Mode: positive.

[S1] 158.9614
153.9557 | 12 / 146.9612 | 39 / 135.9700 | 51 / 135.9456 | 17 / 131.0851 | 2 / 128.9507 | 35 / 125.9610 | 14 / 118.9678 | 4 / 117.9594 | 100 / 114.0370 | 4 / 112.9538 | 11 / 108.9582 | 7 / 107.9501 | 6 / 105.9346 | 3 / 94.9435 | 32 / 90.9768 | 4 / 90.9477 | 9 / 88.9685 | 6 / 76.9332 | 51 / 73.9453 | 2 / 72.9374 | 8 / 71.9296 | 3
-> Reads as inorganic or metal-containing ion. (p = 0.80). tR 9.1 min.

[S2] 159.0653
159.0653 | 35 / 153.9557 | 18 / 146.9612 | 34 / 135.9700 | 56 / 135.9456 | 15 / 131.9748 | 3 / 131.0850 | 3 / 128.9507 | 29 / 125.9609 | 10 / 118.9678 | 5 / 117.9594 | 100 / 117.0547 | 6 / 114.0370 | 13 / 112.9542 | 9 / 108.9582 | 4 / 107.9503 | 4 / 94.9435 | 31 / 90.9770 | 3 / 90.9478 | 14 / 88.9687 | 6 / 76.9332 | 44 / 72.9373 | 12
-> Tentative composition C7H11O4+. Possibly formed in the source. Some main peaks are unassigned, so the spectrum may be mixed. tR 9.1 min.

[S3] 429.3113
429.3112 | 22 = precursor / 247.1806 | 23 = C15H23N2O+ / 245.1649 | 4 / 220.1696 | 4 / 176.0947 | 2 / 161.0704 | 4 = C9H9N2O+ / 150.0914 | 100 = C9H12NO+
-> Tentative composition C26H41N2O3+. (p = 0.87). tR 9.1 min.

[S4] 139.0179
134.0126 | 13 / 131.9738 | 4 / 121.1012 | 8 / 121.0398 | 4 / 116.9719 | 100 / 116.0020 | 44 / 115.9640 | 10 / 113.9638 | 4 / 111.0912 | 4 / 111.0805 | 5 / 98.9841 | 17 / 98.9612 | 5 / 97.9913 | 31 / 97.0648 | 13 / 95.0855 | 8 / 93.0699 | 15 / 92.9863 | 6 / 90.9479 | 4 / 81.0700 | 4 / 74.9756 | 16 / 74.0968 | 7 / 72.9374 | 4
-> Reads as inorganic or metal-containing ion. (p = 0.80). tR 9.1 min.

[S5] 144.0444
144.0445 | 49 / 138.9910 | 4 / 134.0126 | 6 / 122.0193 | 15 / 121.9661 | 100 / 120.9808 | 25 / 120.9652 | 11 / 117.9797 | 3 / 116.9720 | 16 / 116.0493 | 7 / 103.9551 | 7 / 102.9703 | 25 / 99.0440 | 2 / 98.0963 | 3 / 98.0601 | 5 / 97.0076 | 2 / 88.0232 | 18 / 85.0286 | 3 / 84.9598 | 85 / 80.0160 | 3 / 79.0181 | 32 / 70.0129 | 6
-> Tentative composition C9H6NO+. This spectrum alone may not be enough to confirm it. Some main peaks are unassigned, so the spectrum may be mixed. tR 9.2 min.

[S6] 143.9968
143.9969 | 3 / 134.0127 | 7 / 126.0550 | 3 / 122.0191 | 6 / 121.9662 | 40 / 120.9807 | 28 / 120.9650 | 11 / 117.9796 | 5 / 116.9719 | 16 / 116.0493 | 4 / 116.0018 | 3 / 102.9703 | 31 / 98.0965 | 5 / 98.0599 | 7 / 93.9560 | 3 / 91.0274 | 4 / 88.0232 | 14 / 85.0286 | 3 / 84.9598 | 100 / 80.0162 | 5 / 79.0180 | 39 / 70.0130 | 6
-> Reads as inorganic or metal-containing ion. (p = 0.80). tR 9.2 min.

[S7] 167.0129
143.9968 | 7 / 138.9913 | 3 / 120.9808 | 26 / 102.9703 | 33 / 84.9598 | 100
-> Reads as inorganic or metal-containing ion. (p = 0.80). tR 9.2 min.

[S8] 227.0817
227.0815 | 61 = precursor / 213.0658 | 35 = C12H9N2O2+ (loss of CH2) / 185.0709 | 100 = C11H9N2O+ (loss of C2H2O) / 167.0604 | 16 = C11H7N2+ (loss of C2H4O2) / 140.0495 | 2 / 90.9766 | 3
-> [M+H]+ of C13H10N2O2; best candidate, uncertain: methyl 9H-pyrido[3,4-b]indole-3-carboxylate, COC(=O)c1cc2c(cn1)[nH]c1ccccc12. (p = 0.63). tR 9.3 min.
Candidates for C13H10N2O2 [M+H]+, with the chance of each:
  methyl 9H-pyrido[3,4-b]indole-3-carboxylate, COC(=O)c1cc2c(cn1)[nH]c1ccccc12: 63%
  COC(=O)c1nccc2c1[nH]c1ccccc12: 12%
  something else: 25%

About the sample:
The study covers: Penicillium, Ampelomyces
Acquired on: Q Exactive
Study design: Validation of annotations of leucinostatins and streptomycins in culture extracts of a fungal symbiont (Penicillium/Ampelomyces). Authentic compounds were co-injected with the extract, with blank injections between samples.
Preparation in this study: Fungal mycelium culture extract, LC-MS/MS on Q Exactive with Scherzo column and inclusion list for leucinostatins and streptomycins; inter-sample blank injections.
Time: 1 week
Material: fungal mycelium culture extract
Method: Q Exactive, Scherzo column
Data set: Fungal symbiont annotation validation
